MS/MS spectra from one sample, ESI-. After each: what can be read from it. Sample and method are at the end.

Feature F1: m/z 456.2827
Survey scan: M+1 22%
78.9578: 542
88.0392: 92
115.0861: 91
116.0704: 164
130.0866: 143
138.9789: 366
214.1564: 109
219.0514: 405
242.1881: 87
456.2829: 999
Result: Best ion formula, uncertain: C21H38N5O6-. This ion alone may not settle the call. (p = 0.72). Retention 5.6 min. CE 40.
Assigned peaks: 88.0392 = C3H6NO2-; 116.0704 = C5H10NO2-; 130.0866 = C6H12NO2-; 214.1564 = C10H20N3O2-; 219.0514 = C9H7N4O3-; 456.2829 = C21H38N5O6- (precursor)

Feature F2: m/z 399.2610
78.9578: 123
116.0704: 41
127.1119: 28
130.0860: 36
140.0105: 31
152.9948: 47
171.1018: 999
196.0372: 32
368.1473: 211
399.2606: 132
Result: Candidate ion formulas, none certain: C19H35N4O5-, score 0.10. The spectrum may be mixed. Retention 5.6 min. CE 40.

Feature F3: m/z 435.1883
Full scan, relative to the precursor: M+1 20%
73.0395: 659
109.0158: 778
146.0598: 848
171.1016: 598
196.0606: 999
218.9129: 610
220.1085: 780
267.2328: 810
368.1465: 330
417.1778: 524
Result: Precursor loses H2O to 417.1778. Retention 5.6 min. CE 40.

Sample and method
Source: Edwardsiella tarda
MS platform: Agilent 6470A
Preparation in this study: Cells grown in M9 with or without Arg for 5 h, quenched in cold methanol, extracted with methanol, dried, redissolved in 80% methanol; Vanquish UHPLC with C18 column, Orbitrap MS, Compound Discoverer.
Time: 5 h
Strain: ATCC 15947
Treatment: exogenous L-arginine
Medium: M9 minimal medium
Material: Bacterial cells
Study: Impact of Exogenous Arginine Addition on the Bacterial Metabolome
